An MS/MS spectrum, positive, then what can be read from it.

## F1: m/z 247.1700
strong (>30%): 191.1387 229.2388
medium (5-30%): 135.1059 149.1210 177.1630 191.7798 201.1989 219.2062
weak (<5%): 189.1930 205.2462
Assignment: The ion is C16H23O2+. A better scan would help confirm this. Much of the strong signal is not assigned to this ion. Elutes at 565 s.

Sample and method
Sample origin: Homo sapiens
MS platform: LTQ Orbitrap Velos
Treatment: icMERS-CoV infection
Method: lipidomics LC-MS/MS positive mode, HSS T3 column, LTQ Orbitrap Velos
Time: 36 h
Material: primary human airway epithelial cells
Study: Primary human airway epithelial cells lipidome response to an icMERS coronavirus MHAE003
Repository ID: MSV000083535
